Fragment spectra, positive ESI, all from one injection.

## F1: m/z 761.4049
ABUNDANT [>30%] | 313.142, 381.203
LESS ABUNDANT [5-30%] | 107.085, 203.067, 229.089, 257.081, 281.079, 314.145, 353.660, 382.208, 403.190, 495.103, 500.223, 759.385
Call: Ion formula C48H57O8+; adduct and structure open. A better scan would help confirm this. Confidence 0.96. Observed at 9.3 min.
Annotated peaks: 107.085 C8H11+; 281.079 C17H13O4+; 313.142 C19H21O4+; 381.203 C24H29O4+; 403.190 C26H27O4+

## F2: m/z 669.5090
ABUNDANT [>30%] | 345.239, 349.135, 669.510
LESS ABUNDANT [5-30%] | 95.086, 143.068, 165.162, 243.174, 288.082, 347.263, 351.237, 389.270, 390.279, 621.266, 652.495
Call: Tentative composition C42H69O6+. A better scan would help confirm this. Observed at 9.6 min.

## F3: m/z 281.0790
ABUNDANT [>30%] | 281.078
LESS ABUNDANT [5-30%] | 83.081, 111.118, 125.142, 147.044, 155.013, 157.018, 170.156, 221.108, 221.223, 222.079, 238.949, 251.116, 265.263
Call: Ion formula C15H14NaO4+; adduct and structure open. Another ion of the same compound would help confirm this. Observed at 10.8 min.

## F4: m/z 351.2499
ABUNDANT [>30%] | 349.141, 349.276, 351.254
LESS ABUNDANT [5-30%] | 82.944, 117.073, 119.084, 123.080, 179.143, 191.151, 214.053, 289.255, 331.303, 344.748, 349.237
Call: Fragments with one fitting formula: 123.080 C8H11O+. No confident formula. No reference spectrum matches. Observed at 10.2 min.

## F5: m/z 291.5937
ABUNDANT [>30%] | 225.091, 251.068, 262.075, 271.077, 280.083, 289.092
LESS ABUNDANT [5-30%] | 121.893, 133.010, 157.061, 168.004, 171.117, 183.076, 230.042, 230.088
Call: No confident formula. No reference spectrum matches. Observed at 7.8 min.

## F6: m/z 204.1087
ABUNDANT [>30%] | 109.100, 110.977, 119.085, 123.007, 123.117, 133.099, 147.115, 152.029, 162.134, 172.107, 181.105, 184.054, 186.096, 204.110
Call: Fragments with one fitting formula: 109.100 C8H13+. No confident formula. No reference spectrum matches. Observed at 9.0 min.

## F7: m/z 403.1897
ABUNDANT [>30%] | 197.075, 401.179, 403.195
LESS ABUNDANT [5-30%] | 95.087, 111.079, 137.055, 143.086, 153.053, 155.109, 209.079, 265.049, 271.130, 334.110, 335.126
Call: Neutral losses: C5H8 to 335.126. Fragments with one fitting formula: 143.086 C11H11+. No confident formula. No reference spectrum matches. Observed at 13.3 min.

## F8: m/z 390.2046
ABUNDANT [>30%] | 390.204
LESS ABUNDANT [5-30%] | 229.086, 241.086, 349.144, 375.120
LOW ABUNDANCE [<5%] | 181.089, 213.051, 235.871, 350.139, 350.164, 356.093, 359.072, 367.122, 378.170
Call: Ion formula C23H29NNaO3+; adduct and structure open. Another ion of the same compound would help confirm this. Observed at 8.4 min.

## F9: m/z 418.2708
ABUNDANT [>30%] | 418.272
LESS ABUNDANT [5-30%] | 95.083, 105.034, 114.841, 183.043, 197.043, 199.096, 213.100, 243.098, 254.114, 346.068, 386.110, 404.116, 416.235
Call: Ion formula C26H37NNaO2+; adduct and structure open. Another ion of the same compound would help confirm this. Observed at 8.5 min.

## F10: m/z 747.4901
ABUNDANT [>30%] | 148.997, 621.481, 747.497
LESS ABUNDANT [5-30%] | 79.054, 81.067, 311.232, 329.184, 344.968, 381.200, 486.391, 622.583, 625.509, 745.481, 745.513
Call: Fragments with one fitting formula: 79.054 C6H7+. No confident formula. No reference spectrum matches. Observed at 10.5 min.

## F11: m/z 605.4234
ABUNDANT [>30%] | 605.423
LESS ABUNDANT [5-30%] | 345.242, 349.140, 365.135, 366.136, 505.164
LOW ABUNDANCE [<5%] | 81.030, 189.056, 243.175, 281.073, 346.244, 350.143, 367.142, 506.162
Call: No confident formula. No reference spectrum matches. Observed at 8.3 min.

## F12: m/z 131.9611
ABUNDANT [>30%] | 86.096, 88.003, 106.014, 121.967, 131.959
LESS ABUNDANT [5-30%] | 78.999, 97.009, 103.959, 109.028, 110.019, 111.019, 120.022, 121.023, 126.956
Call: No confident formula. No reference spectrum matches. Observed at 14.5 min.

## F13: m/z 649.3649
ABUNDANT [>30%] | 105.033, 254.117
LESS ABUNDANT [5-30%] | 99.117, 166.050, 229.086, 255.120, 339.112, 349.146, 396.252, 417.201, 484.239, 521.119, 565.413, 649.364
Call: Fragments with one fitting formula: 99.117 C7H15+. No confident formula. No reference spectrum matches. Observed at 10.2 min.

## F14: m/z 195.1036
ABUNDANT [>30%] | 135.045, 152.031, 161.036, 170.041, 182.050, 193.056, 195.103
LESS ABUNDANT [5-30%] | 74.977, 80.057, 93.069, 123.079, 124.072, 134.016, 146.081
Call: No confident formula. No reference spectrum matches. Observed at 9.1 min.

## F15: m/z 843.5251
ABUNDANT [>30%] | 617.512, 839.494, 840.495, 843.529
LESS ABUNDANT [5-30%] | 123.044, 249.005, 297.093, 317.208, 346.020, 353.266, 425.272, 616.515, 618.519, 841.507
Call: Fragments with one fitting formula: 123.044 C7H7O2+. No confident formula. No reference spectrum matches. Observed at 13.3 min.

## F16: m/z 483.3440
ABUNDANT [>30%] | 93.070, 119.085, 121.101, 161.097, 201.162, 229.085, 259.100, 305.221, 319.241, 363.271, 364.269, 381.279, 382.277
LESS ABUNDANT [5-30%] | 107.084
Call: Tentative composition C29H48NaO4+. Observed at 8.7 min.

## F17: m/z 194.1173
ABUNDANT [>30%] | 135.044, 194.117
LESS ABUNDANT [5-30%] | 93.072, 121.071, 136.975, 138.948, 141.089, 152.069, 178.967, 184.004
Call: Likely formula C11H15NO2 ([M+H]+, ion C11H16NO2+). Observed at 14.6 min.

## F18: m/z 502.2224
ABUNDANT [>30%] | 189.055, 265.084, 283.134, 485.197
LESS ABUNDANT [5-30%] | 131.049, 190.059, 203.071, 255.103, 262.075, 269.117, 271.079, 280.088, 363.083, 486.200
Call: Ion formula C30H32NO6+; adduct and structure open. Observed at 7.7 min.

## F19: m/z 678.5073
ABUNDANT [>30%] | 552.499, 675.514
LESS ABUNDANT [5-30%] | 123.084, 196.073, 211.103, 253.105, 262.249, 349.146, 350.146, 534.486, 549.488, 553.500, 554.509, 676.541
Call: Tentative composition C36H73NO8P+. Observed at 12.2 min.

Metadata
Source: Citrus sinensis
MS platform: maXis 4G
Preparation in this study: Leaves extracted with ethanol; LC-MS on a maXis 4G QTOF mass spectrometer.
Material: leaf
Method: maXis 4G LC-MS
Extract: ethanol
Data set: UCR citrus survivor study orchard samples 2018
